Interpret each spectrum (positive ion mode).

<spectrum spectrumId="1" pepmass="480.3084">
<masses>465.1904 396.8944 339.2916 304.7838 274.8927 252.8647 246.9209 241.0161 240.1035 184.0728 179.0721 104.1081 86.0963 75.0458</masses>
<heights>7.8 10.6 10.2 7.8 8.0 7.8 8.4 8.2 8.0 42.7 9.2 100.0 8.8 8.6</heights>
<ion>"" "" "C21H39O3+" "" "" "" "" "" "" "" "C10H11O3+" "C5H14NO+" "C5H12N+" ""</ion>
</spectrum>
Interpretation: Tentative composition C23H47NO7P+. Class: Glycerophospholipids. Confidence 0.83. tR 8.5 min.

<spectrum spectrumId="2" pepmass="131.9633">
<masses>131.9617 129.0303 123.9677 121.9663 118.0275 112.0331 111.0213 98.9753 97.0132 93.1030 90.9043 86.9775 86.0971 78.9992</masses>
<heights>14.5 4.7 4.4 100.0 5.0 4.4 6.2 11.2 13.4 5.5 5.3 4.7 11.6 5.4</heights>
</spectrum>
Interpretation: Likely inorganic or metal-containing ion. Confidence 0.80. tR 8.5 min.

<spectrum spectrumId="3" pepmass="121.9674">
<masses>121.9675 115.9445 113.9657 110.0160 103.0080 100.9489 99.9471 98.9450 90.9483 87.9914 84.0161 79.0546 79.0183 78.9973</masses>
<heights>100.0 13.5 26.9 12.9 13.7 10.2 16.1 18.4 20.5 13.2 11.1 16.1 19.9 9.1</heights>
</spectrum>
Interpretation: Likely inorganic or metal-containing ion. This scan alone may not settle the call. Confidence 0.78. tR 8.3 min.

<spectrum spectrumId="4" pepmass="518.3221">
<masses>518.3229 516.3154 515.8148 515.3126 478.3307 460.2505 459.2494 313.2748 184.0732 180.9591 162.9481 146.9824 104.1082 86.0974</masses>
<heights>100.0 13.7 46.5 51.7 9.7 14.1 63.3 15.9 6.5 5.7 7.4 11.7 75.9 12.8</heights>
<ion>"precursor" "" "" "" "" "" "C21H41NaO7P+ loss of C3H9N" "C19H37O3+" "" "" "" "C2H5NaO4P+" "C5H14NO+" "C5H12N+"</ion>
</spectrum>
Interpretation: Tentatively the lipid LPC 16:0 (C24H50NO7P, [M+Na]+). Confidence 0.67. tR 8.4 min.

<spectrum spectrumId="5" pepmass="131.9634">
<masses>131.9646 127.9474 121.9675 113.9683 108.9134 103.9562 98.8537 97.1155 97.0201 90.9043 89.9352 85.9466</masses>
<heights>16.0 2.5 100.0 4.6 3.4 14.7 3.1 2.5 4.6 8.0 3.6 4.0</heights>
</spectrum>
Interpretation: Likely inorganic or metal-containing ion. Confidence 0.80. tR 8.7 min.

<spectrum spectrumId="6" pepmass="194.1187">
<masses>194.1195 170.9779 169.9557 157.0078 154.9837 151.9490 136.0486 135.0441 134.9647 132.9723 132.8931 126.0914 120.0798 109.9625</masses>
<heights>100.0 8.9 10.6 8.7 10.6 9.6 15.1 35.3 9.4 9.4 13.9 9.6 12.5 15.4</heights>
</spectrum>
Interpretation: Tentative composition C11H16NO2+. This scan alone may not settle the call. tR 8.6 min.

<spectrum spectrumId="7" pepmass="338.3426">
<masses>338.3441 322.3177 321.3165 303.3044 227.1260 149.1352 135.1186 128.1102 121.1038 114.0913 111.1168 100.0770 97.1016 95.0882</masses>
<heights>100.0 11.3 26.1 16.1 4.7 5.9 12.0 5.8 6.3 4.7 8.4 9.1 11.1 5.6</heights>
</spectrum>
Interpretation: Probably FA 22:1 amide, C22H43NO, as [M+H]+. tR 8.6 min.

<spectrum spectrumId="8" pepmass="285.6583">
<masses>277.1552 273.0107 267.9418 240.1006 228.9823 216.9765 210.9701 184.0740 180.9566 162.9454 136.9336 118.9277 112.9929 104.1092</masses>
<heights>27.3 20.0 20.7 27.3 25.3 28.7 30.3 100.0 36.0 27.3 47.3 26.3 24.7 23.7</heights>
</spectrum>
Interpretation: No formula scored well. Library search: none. tR 8.3 min.

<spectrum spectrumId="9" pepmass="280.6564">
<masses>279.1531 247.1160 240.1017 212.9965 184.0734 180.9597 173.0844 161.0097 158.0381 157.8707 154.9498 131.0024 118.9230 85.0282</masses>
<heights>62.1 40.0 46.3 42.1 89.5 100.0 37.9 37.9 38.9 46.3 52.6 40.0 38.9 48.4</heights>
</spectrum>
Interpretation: Likely inorganic or metal-containing ion. This scan alone may not settle the call. Confidence 0.68. tR 8.6 min.

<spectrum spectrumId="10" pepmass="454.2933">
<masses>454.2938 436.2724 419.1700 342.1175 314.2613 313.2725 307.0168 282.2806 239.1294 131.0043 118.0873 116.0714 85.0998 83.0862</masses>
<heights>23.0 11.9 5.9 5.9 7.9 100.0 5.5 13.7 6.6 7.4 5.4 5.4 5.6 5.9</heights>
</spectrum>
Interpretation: Ion formula C21H45NO7P+; adduct and structure open. tR 8.3 min.

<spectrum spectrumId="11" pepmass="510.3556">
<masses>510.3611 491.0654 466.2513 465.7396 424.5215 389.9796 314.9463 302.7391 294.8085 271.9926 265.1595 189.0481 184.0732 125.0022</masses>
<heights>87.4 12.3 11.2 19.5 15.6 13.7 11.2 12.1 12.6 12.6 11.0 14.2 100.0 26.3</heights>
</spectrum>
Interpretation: Tentative composition C25H53NO7P+. tR 8.6 min.

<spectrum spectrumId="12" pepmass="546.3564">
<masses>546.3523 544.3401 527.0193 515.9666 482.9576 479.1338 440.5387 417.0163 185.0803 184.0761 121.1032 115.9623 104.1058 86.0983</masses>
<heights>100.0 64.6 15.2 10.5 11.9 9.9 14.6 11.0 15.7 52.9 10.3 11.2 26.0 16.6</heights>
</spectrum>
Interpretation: No formula scored well. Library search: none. tR 8.5 min.

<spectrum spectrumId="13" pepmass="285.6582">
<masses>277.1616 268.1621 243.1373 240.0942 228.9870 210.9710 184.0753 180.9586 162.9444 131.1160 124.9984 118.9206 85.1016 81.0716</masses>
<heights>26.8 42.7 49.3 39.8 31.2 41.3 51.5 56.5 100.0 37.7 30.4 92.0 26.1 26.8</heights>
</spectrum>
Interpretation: No formula scored well. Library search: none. tR 8.4 min.

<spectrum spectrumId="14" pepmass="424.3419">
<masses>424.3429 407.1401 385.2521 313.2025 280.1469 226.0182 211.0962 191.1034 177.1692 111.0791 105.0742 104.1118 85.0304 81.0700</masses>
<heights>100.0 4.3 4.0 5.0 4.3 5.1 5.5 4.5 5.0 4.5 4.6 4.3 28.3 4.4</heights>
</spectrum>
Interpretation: Ion formula C25H46NO4+; adduct and structure open. This scan alone may not settle the call. tR 8.5 min.

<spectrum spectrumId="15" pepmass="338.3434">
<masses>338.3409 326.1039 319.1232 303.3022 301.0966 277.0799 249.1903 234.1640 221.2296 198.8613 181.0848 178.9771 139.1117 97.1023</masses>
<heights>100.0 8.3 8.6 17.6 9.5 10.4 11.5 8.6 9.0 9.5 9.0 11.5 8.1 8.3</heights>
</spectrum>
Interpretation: No formula scored well. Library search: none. tR 8.5 min.

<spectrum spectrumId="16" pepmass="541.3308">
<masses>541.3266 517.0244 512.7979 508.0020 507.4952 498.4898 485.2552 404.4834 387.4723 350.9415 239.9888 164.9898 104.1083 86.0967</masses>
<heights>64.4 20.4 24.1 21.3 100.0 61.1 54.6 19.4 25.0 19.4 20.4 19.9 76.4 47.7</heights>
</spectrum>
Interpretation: No formula scored well. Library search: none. tR 8.6 min.

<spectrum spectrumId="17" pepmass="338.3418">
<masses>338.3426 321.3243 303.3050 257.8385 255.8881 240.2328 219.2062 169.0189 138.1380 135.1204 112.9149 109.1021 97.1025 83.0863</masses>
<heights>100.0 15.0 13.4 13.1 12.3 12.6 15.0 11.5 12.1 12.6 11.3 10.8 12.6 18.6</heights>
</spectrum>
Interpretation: Tentative composition C22H44NO+. tR 8.6 min.

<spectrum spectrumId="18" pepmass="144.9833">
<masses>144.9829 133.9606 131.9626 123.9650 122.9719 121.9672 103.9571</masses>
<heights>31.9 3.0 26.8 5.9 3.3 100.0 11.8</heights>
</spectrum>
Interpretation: Likely chromium adduct ion: CrC2H7NO3+. This scan alone may not settle the call. Confidence 0.82. tR 8.6 min.

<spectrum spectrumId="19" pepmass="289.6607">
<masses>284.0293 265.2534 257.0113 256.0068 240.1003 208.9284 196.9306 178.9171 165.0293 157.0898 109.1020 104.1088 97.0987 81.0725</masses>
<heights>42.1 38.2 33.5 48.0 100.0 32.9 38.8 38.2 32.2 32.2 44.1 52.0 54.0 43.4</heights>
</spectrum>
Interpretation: No formula scored well. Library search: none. tR 8.6 min.

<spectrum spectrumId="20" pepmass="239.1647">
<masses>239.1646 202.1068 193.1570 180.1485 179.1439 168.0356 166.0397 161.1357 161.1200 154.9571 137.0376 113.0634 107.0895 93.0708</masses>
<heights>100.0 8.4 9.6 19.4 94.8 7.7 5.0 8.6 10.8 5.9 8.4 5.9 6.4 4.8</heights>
<ion>"precursor" "" "" "" "C12H19O+ loss of C2H4O2" "" "" "" "" "" "" "" "" "C7H9+"</ion>
</spectrum>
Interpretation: Tentative composition C14H23O3+. Confidence 0.79. tR 8.3 min.
Candidates for C14H22O3 [M+H]+, with the chance of each: (4,4,6,7-tetramethyl-2-oxo-7-bicyclo[4.2.0]octanyl) acetate, CC(=O)OC1(C)CC2C(=O)CC(C)(C)CC21C, p=0.13; none of these, p=0.87

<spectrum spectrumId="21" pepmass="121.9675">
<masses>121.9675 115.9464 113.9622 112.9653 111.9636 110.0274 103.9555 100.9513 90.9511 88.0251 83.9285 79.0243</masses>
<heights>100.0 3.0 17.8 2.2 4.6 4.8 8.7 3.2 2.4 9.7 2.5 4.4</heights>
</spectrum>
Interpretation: Likely inorganic or metal-containing ion. Confidence 0.80. tR 8.3 min.

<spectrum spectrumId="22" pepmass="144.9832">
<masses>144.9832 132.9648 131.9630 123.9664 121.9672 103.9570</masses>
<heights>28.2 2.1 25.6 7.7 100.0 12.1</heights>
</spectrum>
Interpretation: Likely chromium adduct ion: CrC2H7NO3+. This scan alone may not settle the call. Confidence 0.82. tR 8.6 min.

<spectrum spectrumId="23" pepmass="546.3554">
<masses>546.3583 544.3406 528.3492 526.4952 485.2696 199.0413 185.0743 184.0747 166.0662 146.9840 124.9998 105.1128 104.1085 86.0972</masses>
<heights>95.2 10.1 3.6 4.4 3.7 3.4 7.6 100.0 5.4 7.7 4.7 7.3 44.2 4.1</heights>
<ion>"precursor" "" "" "" "" "" "" "C5H15NO4P+" "C12H8N+" "" "C2H6O4P+" "" "C5H14NO+" "C5H12N+"</ion>
</spectrum>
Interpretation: Tentatively the lipid LPC 20:3 (C28H52NO7P, [M+H]+). Confidence 0.70. tR 8.4 min.

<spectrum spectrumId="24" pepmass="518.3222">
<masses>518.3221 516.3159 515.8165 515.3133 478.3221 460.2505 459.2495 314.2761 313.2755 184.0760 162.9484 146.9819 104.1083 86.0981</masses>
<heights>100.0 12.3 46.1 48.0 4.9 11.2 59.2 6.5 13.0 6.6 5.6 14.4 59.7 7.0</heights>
<ion>"" "" "" "" "" "" "C21H41NaO7P+ loss of C3H9N" "" "C19H37O3+" "C12H10NO+" "" "C2H5NaO4P+" "C5H14NO+" ""</ion>
</spectrum>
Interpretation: Tentatively the lipid LPC 16:0 (C24H50NO7P, [M+Na]+). Confidence 0.67. tR 8.4 min.

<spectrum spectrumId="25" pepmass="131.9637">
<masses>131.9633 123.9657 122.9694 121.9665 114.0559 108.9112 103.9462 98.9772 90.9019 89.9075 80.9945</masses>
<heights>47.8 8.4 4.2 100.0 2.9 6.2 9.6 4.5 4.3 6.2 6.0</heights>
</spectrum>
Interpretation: Likely inorganic or metal-containing ion. This scan alone may not settle the call. Confidence 0.78. tR 8.7 min.

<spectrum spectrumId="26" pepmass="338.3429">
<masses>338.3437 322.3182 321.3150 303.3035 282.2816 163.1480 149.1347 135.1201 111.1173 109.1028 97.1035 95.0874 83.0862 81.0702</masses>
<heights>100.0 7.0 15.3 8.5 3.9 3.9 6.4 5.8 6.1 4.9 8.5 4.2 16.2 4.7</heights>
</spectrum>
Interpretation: Probably FA 22:1 amide, C22H43NO, as [M+H]+. tR 8.6 min.

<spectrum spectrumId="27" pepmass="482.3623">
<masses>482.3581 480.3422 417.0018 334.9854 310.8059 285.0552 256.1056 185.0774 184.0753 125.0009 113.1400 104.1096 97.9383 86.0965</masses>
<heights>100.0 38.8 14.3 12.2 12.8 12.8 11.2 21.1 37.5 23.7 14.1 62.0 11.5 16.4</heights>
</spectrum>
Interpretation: No formula scored well. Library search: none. tR 8.6 min.

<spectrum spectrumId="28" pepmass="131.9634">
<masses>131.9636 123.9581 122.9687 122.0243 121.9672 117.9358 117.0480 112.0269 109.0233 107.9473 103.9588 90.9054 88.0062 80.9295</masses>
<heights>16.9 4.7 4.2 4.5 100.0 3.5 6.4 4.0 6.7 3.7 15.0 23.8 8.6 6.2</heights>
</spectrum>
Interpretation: Likely inorganic or metal-containing ion. Confidence 0.80. tR 8.3 min.

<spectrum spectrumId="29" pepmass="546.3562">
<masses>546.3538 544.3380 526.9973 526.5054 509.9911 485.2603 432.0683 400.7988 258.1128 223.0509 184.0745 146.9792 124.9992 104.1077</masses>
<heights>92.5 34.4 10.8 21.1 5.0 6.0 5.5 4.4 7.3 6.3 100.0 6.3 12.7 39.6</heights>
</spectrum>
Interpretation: Tentative formulas, best first: C26H54NNaO7P+ (score 0.15, explains 49%). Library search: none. tR 8.4 min.

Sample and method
Source: Mus musculus
Mass spectrometer: maXis 4G
Setting: germ-free
Material: peripheral blood plasma
Dose: 10x dilution
Extract: methanol
Study: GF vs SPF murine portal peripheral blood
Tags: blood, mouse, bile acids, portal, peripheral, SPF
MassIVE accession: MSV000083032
